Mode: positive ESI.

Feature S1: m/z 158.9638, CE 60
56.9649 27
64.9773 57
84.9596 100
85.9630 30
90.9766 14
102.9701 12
Likely inorganic or metal-containing ion. tR 13.1 min.

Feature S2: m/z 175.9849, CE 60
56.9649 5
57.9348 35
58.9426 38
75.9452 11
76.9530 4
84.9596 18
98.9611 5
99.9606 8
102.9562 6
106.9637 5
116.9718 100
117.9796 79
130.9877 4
Likely inorganic or metal-containing ion. tR 13.1 min.

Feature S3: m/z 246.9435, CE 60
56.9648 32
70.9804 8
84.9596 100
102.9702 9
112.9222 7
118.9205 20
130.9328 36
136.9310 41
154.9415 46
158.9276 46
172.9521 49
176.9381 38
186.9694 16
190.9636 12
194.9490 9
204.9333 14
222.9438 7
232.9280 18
Likely inorganic or metal-containing ion. tR 13.0 min.

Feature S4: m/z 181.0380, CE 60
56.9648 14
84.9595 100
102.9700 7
Likely inorganic or metal-containing ion. tR 13.1 min.

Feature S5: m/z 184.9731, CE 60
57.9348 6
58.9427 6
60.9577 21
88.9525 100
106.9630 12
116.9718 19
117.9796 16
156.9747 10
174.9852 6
Likely inorganic or metal-containing ion. The spectrum may be mixed. tR 13.0 min.

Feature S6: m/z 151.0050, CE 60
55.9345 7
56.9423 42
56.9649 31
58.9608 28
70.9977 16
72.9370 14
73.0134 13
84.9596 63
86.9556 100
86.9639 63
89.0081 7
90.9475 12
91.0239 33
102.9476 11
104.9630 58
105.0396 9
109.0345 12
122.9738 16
Likely inorganic or metal-containing ion. The spectrum may be mixed. tR 13.1 min.

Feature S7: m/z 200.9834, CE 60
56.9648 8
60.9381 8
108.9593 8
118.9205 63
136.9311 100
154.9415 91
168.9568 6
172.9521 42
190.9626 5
Likely inorganic or metal-containing ion. The spectrum may be mixed. tR 13.1 min.

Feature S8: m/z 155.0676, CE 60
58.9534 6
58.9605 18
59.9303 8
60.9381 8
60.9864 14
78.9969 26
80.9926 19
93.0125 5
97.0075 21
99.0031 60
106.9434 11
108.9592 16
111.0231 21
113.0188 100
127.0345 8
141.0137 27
Composition C6H12NaO3+; not identified further. This ion alone may not settle the call. Much of the strong signal is not assigned to this ion. tR 13.1 min.

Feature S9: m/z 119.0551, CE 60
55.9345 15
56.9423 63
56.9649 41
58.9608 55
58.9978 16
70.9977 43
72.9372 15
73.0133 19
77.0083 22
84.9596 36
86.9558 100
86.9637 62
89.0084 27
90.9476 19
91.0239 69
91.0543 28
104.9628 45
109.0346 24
Precursor loses C2H4 to 91.0239. The spectrum may be mixed. tR 12.9 min.

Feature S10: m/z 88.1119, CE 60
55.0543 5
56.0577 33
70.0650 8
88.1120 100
Tentative composition C5H14N+. tR 12.9 min.

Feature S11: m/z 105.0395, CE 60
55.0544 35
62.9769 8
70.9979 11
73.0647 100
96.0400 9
No annotation. tR 12.9 min.

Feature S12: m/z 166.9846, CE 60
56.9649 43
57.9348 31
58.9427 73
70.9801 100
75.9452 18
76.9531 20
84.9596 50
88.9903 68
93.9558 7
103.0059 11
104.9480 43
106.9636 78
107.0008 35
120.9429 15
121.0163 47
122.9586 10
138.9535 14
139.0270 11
Likely inorganic or metal-containing ion. tR 13.1 min.

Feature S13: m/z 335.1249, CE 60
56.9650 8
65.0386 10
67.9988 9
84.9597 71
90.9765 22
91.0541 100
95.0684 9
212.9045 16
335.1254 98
[M+Na]+ of C19H20O4; probably Benzyl butyl phthalate, CCCCOC(=O)c1ccccc1C(=O)OCc1ccccc1 or a near isomer. tR 12.9 min.
Structure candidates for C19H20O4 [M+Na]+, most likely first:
Benzyl butyl phthalate, CCCCOC(=O)c1ccccc1C(=O)OCc1ccccc1 (0.87)
other (0.13)
Assigned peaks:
m/z 65.0386 C5H5+
m/z 91.0541 C7H7+
m/z 335.1254 C19H20NaO4+ precursor

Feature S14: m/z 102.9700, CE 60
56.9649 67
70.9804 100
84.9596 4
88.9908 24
Likely inorganic or metal-containing ion. The spectrum may be mixed. tR 13.1 min.

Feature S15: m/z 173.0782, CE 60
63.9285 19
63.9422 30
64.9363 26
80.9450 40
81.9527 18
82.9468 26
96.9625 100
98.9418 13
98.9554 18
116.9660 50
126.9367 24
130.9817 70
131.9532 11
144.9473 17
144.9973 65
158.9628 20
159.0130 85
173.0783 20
Likely inorganic or metal-containing ion. The spectrum may be mixed. tR 12.9 min.

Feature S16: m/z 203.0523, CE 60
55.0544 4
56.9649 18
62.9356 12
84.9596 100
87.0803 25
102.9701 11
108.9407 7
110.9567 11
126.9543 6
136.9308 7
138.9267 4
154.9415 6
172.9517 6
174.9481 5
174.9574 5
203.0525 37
Likely inorganic or metal-containing ion. This scan alone may not settle the call. tR 13.1 min.

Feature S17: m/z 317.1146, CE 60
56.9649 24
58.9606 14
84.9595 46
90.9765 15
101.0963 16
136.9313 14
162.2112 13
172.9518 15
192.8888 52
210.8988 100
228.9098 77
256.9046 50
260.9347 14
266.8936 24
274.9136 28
Composition C16H22KO4+; not identified further. This ion alone may not settle the call. Much of the strong signal is not assigned to this ion. tR 13.1 min.

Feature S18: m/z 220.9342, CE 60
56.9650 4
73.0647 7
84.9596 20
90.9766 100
Likely inorganic or metal-containing ion. tR 13.0 min.

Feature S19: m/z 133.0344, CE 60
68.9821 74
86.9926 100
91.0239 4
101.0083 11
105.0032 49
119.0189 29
Likely magnesium adduct ion: MgC3H9O4+. tR 13.0 min.

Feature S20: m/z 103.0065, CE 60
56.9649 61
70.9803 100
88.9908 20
Likely calcium adduct ion: CaC2H7O2+. tR 13.1 min.

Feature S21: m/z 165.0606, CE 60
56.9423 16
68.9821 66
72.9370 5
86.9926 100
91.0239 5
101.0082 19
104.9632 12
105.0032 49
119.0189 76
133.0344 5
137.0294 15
Likely magnesium adduct ion: MgC4H13O5+. tR 13.1 min.

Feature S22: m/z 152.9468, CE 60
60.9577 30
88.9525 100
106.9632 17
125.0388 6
Likely inorganic or metal-containing ion. The spectrum may be mixed. tR 13.0 min.

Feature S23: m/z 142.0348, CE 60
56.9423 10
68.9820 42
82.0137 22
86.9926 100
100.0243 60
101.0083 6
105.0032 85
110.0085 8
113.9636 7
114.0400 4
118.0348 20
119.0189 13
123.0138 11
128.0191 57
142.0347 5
Precursor loses C2H2O to 100.0243, C2H4O2 to 82.0137. tR 13.0 min.

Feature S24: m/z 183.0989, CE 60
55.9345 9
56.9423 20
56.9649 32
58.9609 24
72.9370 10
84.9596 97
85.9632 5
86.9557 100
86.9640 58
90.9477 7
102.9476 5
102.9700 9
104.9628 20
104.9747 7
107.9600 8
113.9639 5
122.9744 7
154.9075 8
Likely inorganic or metal-containing ion. tR 12.9 min.

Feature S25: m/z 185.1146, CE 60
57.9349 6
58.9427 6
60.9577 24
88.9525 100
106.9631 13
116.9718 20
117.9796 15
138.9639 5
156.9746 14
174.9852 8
Likely inorganic or metal-containing ion. The spectrum may be mixed. tR 13.0 min.

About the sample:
Source: Quercus ilex
Acquired on: Thermo Q Exactive Orbitrap
Time: day 12
Method: positive mode
Treatment: control (watered, not inoculated)
Material: leaf
Sample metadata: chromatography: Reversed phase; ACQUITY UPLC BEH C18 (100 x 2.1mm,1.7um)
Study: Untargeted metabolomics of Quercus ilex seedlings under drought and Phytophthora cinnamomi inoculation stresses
